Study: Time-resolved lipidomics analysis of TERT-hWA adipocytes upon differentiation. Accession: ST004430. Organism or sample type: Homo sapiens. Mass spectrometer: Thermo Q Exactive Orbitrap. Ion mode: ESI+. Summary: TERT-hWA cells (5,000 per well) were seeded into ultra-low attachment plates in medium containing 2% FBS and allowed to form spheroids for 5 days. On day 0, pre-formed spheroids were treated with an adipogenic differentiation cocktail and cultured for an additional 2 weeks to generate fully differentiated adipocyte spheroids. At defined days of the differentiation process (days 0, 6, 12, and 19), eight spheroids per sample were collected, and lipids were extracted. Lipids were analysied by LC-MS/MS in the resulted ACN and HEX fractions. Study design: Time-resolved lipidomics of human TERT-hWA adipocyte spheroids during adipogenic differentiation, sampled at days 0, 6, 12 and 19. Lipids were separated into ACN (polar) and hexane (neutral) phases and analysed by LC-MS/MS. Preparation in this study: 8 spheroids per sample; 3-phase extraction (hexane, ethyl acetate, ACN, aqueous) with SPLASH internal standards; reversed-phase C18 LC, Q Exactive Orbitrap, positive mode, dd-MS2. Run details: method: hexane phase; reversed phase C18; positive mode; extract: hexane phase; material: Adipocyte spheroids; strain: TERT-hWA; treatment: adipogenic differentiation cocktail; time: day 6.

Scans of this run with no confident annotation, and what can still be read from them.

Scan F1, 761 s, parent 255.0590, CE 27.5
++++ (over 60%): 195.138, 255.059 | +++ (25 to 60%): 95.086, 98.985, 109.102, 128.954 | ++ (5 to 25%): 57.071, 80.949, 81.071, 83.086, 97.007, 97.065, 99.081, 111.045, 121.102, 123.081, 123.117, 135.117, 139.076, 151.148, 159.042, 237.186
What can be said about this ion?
No annotation. The spectrum may be mixed.

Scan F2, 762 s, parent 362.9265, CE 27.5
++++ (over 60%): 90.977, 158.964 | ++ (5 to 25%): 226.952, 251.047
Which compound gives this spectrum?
Probably not a sample metabolite as such: salt cluster ion, C5H5O10Na6+. Estimated probability 0.94.

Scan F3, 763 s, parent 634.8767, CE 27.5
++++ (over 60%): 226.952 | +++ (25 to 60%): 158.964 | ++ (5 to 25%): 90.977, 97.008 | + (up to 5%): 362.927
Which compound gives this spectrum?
Reads as inorganic or metal-containing ion. Estimated probability 0.80.

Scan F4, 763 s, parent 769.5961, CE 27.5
++++ (over 60%): 769.596 [C46H82NaO7+ precursor] | ++ (5 to 25%): 109.102 [C8H13+], 195.100 [C9H16NaO3+], 465.359 [C28H49O5+], 487.341 [C28H48NaO5+], 515.371 [C30H52NaO5+], 575.505 [C37H67O4+], 597.485 | + (up to 5%): 69.071 [C5H9+], 81.071 [C6H9+], 90.977, 95.086 [C7H11+], 97.007, 135.117 [C10H15+], 173.117 [C9H17O3+], 216.923, 226.952, 348.892, 425.988, 493.389, 501.498, 728.828
Best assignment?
Ion formula probably C46H82NaO7+.

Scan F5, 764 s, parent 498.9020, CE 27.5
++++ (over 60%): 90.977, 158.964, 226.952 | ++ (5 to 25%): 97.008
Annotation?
Probably not a sample metabolite as such: salt cluster ion, C7H3O10F6Na6+. Estimated probability 0.96.

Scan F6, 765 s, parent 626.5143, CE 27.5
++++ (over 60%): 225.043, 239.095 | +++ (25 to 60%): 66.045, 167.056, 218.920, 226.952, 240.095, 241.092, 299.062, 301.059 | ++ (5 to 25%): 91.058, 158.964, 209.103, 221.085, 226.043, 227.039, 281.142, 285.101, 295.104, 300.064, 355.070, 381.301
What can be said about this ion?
Unassigned.

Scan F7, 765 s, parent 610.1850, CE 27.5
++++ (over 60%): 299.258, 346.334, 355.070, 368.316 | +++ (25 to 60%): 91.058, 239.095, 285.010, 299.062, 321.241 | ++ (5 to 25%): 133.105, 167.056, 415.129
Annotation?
Reads as siloxane background ion. This scan alone may not settle the call. Estimated probability 0.93. The spectrum may be mixed.

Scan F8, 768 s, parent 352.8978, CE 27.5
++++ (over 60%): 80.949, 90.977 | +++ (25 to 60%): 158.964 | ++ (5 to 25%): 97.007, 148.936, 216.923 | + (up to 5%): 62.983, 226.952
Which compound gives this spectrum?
Reads as inorganic or metal-containing ion. Estimated probability 0.80.
